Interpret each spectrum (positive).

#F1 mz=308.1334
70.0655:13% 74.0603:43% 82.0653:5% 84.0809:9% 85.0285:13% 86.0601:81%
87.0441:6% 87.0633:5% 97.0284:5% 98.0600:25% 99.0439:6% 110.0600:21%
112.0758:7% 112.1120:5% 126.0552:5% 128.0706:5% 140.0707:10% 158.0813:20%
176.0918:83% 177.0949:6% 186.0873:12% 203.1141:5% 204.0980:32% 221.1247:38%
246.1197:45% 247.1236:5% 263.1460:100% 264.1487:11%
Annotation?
Best ion formula, uncertain: C12H22NO8+. This spectrum alone may not be enough to confirm it. (p = 0.66). Retention time: 0.8 min.
Peaks: m/z 176.0918 C7H14NO4+ | m/z 158.0813 C7H12NO3+ | m/z 140.0707 C7H10NO2+ | m/z 128.0706 C6H10NO2+ | m/z 126.0552 C6H8NO2+ | m/z 112.1120 C7H14N+ | m/z 112.0758 C6H10NO+ | m/z 110.0600 C6H8NO+ | m/z 99.0439 C5H7O2+ | m/z 98.0600 C5H8NO+ | m/z 97.0284 C5H5O2+ | m/z 87.0441 C4H7O2+ | m/z 86.0601 C4H8NO+ | m/z 85.0285 C4H5O2+ | m/z 84.0809 C5H10N+ | m/z 82.0653 C5H8N+ | m/z 74.0603 C3H8NO+ | m/z 70.0655 C4H8N+

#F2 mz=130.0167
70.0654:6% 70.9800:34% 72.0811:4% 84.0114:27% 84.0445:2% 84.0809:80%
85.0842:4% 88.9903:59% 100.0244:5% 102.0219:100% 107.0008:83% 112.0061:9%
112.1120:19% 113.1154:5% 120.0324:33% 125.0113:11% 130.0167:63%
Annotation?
Precursor loses CO to 102.0219, CH2O2 to 84.0114. No confident formula. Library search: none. Retention time: 0.8 min.

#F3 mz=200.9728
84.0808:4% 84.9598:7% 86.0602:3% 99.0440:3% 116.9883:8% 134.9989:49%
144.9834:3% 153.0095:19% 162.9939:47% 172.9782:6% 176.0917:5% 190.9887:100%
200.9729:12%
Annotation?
Probably not a sample metabolite as such: calcium adduct ion, CaC8H3NO3+. (p = 0.88). Retention time: 0.8 min.

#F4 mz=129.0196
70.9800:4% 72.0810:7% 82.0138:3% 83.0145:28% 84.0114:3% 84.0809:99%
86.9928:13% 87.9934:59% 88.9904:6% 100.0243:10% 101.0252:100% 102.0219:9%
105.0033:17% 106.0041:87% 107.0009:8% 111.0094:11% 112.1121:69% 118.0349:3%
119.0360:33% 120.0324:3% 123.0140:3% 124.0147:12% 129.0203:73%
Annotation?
Precursor loses H2O to 111.0094, CO to 101.0252, CH2O2 to 83.0145. No confident formula. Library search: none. Retention time: 0.8 min.

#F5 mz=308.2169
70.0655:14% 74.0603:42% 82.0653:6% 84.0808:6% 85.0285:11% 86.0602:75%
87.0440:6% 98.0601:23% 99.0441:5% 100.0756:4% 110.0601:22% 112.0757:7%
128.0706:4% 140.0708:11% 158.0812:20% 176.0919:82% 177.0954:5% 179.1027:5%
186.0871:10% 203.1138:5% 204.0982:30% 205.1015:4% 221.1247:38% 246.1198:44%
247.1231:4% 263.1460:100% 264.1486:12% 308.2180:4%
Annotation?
Best ion formula, uncertain: C13H30N3O5+. This scan alone may not settle the call. (p = 0.74). Retention time: 0.8 min.
Peaks: m/z 308.2180 precursor | m/z 179.1027 C6H15N2O4+ | m/z 176.0919 C7H14NO4+ | m/z 158.0812 C7H12NO3+ | m/z 140.0708 C7H10NO2+ | m/z 128.0706 C6H10NO2+ | m/z 112.0757 C6H10NO+ | m/z 110.0601 C6H8NO+ | m/z 99.0441 C5H7O2+ | m/z 98.0601 C5H8NO+ | m/z 87.0440 C4H7O2+ | m/z 86.0602 C4H8NO+ | m/z 85.0285 C4H5O2+ | m/z 84.0808 C5H10N+ | m/z 82.0653 C5H8N+ | m/z 74.0603 C3H8NO+ | m/z 70.0655 C4H8N+

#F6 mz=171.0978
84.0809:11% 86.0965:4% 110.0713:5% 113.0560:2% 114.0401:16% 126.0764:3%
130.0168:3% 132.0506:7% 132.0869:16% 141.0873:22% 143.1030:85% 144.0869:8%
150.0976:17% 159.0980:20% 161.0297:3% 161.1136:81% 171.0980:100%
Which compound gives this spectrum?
Probably not a sample metabolite as such: magnesium adduct ion, MgC6H15N2O2+. (p = 0.61). Retention time: 0.9 min.

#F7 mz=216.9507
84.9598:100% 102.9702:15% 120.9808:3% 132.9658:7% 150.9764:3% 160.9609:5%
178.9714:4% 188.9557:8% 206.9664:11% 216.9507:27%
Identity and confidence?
Reads as inorganic or metal-containing ion. (p = 0.80). Retention time: 0.9 min.

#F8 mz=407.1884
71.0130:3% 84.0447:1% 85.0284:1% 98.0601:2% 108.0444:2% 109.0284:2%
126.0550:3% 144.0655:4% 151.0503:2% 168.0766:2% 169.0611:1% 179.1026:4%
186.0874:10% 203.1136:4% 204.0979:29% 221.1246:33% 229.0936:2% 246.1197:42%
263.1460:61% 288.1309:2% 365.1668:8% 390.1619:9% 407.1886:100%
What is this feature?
Best ion formula, uncertain: C14H27N6O8+. (p = 0.50). Retention time: 0.9 min.
Peaks: m/z 407.1886 precursor | m/z 390.1619 C14H24N5O8+ (NH3 lost) | m/z 365.1668 C13H25N4O8+ (CH2N2 lost) | m/z 263.1460 C8H19N6O4+ | m/z 246.1197 C8H16N5O4+ | m/z 229.0936 C8H13N4O4+ | m/z 221.1246 C7H17N4O4+ | m/z 204.0979 C7H14N3O4+ | m/z 203.1136 C7H15N4O3+ | m/z 186.0874 C7H12N3O3+ | m/z 179.1026 C6H15N2O4+ | m/z 144.0655 C6H10NO3+ | m/z 126.0550 C6H8NO2+ | m/z 71.0130 C3H3O2+

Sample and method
Source: Ampelomyces
MS platform: Q Exactive
Extract: methanol-water (1:1)
Material: fungal Filtrate
Method: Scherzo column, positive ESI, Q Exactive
Study: Tomato Endophyte Positive Mode
